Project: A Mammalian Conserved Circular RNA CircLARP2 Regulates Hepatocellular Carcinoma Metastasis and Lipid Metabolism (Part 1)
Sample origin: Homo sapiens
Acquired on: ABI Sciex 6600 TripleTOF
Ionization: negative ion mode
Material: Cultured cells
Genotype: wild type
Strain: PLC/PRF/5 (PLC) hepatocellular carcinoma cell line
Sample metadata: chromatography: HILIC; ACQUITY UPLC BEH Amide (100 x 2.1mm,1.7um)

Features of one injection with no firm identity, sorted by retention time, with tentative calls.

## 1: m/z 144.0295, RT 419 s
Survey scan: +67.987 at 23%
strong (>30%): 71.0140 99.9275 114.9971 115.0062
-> Tentative composition C5H6NO4-. This scan alone may not settle the call. Some main peaks are unassigned, so the spectrum may be mixed.

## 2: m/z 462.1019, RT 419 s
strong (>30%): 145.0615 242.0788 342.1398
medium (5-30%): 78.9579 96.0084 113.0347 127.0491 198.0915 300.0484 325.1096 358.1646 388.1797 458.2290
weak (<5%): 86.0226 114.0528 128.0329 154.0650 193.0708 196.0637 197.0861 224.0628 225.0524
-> Low-mass fragments fit 113.0347 C4H5N2O2-. No confident formula. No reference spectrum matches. The spectrum may be mixed.

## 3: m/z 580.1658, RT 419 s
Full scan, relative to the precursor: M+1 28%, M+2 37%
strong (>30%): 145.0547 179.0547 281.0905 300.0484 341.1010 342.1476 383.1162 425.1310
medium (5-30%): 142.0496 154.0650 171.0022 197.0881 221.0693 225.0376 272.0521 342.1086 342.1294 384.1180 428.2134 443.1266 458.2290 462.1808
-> Tentative composition C20H35ClNO16-. (p = 0.58).
Possible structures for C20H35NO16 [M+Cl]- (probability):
alpha-Man-(1->3)-Man-(1->4)-GlcNAc, CC(=O)NC1C(O)OC(CO)C(OC2OC(CO)C(O)C(OC3OC(CO)C(O)C(O)C3O)C2O)C1O (8%)
beta-Gal-(1->4)-GlcNAc-(1->6)-Gal, CC(=O)NC1C(OCC2OC(O)C(O)C(O)C2O)OC(CO)C(OC2OC(CO)C(O)C(O)C2O)C1O (5%)
beta-Galp-(1->4)-Glcp-(1->3)-GalpNAc, CC(=O)NC1C(O)OC(CO)C(O)C1OC1OC(CO)C(OC2OC(CO)C(O)C(O)C2O)C(O)C1O (4%)
not listed (83%)
Peaks:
142.0496 = C6H8NO3-
179.0547 = C6H11O6-
221.0693 = C11H11NO4-•
272.0521 = C8H15ClNO7-
281.0905 = C13H15NO6-•
300.0484 = C9H15ClNO8-
341.1010 = C13H22ClO8-
342.1476 = C17H25ClNO4-
383.1162 = C14H23O12-
425.1310 = C16H25O13-
428.2134 = C17H34NO11-
443.1266 = C15H25NO14-•
462.1808 = C16H32NO14-

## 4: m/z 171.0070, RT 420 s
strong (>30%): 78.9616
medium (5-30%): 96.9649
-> Tentative composition C3H8O6P-. This scan alone may not settle the call. Some main peaks are unassigned, so the spectrum may be mixed.

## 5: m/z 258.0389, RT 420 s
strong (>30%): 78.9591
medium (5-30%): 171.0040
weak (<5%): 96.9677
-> [M-H]- of C6H14NO8P; best candidate, uncertain: glycero-3-phosphoserine, NC(COP(=O)(O)OCC(O)CO)C(=O)O. Class: Glycerophospholipids. (p = 0.64).
Possible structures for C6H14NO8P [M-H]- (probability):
glycero-3-phosphoserine, NC(COP(=O)(O)OCC(O)CO)C(=O)O (64%)
NC(COP(=O)(O)OC(CO)CO)C(=O)O (5%)
not listed (31%)
Peaks:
78.9591 = O3P-

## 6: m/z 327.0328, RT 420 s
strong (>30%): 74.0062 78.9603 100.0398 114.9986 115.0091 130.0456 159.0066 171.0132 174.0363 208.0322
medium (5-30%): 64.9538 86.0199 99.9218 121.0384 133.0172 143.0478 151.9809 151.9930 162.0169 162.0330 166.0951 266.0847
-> Candidate ion formulas, none certain: C12H12ClN4O3S-, score 0.14. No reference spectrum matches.

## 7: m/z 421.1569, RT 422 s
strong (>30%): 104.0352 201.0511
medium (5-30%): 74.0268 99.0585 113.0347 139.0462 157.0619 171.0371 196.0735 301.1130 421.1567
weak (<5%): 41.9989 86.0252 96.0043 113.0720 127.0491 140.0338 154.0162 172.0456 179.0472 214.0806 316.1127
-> C15H25N4O10-; most likely C15H26N4O10 as [M-H]-. No structure assigned. (p = 0.82).
Peaks:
104.0352 = C3H6NO3-
113.0347 = C4H5N2O2-
113.0720 = C5H9N2O-
157.0619 = C6H9N2O3-
196.0735 = C8H10N3O3-
201.0511 = C7H9N2O5-
421.1567 = C15H25N4O10- (precursor)

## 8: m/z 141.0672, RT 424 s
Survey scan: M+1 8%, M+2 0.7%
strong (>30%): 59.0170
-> Tentative composition C6H9N2O2-. Possibly formed in the source. Some main peaks are unassigned, so the spectrum may be mixed.

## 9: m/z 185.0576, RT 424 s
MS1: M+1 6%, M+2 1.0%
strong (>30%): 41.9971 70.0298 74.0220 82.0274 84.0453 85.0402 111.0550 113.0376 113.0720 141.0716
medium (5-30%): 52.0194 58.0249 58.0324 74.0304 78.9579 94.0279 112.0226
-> The ion is C7H9N2O4-. This ion alone may not settle the call.

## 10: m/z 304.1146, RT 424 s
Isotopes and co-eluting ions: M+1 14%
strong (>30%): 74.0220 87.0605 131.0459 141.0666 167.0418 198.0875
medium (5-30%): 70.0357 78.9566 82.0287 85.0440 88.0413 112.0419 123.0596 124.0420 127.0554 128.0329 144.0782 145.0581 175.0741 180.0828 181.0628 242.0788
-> Tentative composition C11H18N3O7-. (p = 0.78).
Possible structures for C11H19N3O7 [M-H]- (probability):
Glu-Gly-Thr, CC(O)C(NC(=O)CNC(=O)C(N)CCC(=O)O)C(=O)O (14%)
Glu-Thr-Gly, CC(O)C(NC(=O)C(N)CCC(=O)O)C(=O)NCC(=O)O (8%)
Asp-Ala-Thr, CC(NC(=O)C(N)CC(=O)O)C(=O)NC(C(=O)O)C(C)O (6%)
Gly-Glu-Thr, CC(O)C(NC(=O)C(CCC(=O)O)NC(=O)CN)C(=O)O (6%)
not listed (66%)
Peaks:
82.0287 = C4H4NO-
88.0413 = C3H6NO2-
127.0554 = C10H7-
131.0459 = C4H7N2O3-
141.0666 = C6H9N2O2-
144.0782 = C5H10N3O2-
175.0741 = C9H9N3O-•
181.0628 = C8H9N2O3-
198.0875 = C8H12N3O3-
242.0788 = C9H12N3O5- (C2H6O2 lost)

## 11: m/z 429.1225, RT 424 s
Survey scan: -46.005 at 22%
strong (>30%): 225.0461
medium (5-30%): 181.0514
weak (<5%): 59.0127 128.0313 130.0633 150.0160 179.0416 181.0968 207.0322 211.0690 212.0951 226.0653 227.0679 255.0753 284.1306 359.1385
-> Tentative composition C15H25O14-. This ion alone may not settle the call.

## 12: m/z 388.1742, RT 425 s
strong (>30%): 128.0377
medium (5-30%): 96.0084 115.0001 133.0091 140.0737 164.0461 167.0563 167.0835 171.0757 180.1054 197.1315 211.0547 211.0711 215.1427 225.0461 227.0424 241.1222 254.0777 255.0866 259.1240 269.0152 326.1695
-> C16H26N3O8-; most likely C16H27N3O8 as [M-H]-. No structure assigned. This scan alone may not settle the call. (p = 0.75).
Possible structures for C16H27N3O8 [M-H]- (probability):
CC(C)CC(NC(=O)CCC(N)C(=O)O)C(=O)NC(CCC(=O)O)C(=O)O (11%)
CC(C)CC(NC(=O)CCC(NC(=O)CCC(N)C(=O)O)C(=O)O)C(=O)O (in silico) (8%)
not listed (81%)
Peaks:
96.0084 = C4H2NO2-
164.0461 = C7H6N3O2-
167.0563 = C5H11O6-
167.0835 = C8H11N2O2-
211.0711 = C9H11N2O4-
227.0424 = C9H9NO6-•
241.1222 = C14H15N3O-•
254.0777 = C10H12N3O5-
255.0866 = C12H15O6-

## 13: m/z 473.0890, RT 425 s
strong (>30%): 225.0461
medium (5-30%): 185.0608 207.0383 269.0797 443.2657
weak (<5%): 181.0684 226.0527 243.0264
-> Candidate ion formulas, none certain: C18H21N2O11S-, score 0.13. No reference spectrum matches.

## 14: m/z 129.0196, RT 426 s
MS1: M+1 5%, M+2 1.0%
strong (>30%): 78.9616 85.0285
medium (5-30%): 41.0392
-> The ion is C5H5O4-. This ion alone may not settle the call. (p = 0.95).
Peaks:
41.0392 = C3H5- (C2O4 lost)
85.0285 = C4H5O2- (CO2 lost)

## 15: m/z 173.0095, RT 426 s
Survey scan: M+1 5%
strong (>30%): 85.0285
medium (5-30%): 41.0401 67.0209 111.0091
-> [M-H]- of C6H6O6, probably Aconitic acid, O=C(O)C=C(CC(=O)O)C(=O)O. Class: Carboxylic acids and derivatives. (p = 0.80).
Possible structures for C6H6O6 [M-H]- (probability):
Aconitic acid, O=C(O)C=C(CC(=O)O)C(=O)O (80%)
3,4-dihydroxyhexa-2,4-dienedioic acid, O=C(O)C=C(O)C(O)=CC(=O)O (3%)
not listed (17%)
Peaks:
41.0401 = C3H5-
85.0285 = C4H5O2- (C2O4 lost)
111.0091 = C5H3O3- (CH2O3 lost)

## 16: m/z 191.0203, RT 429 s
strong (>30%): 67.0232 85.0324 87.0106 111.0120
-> [M-H]- of C6H8O7, probably Citric acid, O=C(O)CC(O)(CC(=O)O)C(=O)O. Some main peaks are unassigned, so the spectrum may be mixed.

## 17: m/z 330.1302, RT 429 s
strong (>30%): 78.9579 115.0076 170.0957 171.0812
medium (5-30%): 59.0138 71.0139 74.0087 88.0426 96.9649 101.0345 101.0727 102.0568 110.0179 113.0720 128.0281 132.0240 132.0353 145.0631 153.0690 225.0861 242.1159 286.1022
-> Tentative composition C13H20N3O7-. (p = 0.58).
Possible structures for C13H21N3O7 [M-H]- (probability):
Pro-Thr-Asp, CC(O)C(NC(=O)C1CCCN1)C(=O)NC(CC(=O)O)C(=O)O (38%)
Thr-Pro-Asp, CC(O)C(N)C(=O)N1CCCC1C(=O)NC(CC(=O)O)C(=O)O (8%)
not listed (54%)
Peaks:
59.0138 = C2H3O2-
71.0139 = C3H3O2-
101.0345 = C3H5N2O2-
101.0727 = C4H9N2O-
102.0568 = C4H8NO2-
113.0720 = C5H9N2O-
171.0812 = C12H11O-
286.1022 = C11H16N3O6- (C2H4O lost)

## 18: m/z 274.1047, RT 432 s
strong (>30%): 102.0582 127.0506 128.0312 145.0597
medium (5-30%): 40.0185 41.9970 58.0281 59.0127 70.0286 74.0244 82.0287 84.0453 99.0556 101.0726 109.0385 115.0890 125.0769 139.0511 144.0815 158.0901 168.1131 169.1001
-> C10H16N3O6-; most likely C10H17N3O6 as [M-H]-. No structure assigned.

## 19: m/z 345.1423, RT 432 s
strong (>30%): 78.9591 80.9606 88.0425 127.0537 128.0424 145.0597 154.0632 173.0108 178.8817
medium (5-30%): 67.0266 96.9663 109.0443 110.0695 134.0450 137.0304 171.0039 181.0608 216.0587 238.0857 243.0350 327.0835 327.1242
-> Tentative composition C13H21N4O7-. This ion alone may not settle the call.

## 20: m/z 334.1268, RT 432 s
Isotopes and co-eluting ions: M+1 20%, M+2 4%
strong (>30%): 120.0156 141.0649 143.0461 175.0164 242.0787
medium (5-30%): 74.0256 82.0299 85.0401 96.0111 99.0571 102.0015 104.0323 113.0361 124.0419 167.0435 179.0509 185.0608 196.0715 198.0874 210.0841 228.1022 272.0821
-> Low-mass fragments fit 99.0571 C4H7N2O-, 85.0401 C3H5N2O-, 82.0299 C4H4NO-, 74.0256 C2H4NO2-. No confident formula. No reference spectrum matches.

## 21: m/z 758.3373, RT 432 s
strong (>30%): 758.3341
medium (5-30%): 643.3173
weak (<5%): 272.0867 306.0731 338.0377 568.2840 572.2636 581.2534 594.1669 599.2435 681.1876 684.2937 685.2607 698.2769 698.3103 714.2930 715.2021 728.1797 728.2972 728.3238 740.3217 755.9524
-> Losses from the precursor: H2O to 740.3217, CH2O to 728.3238. No confident formula. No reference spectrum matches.

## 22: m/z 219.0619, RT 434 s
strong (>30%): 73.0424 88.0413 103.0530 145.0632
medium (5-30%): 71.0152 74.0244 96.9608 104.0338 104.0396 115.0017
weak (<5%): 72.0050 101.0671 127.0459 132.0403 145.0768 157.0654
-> Low-mass fragments fit 88.0413 C3H6NO2-, 74.0244 C2H4NO2-. No confident formula. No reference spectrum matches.
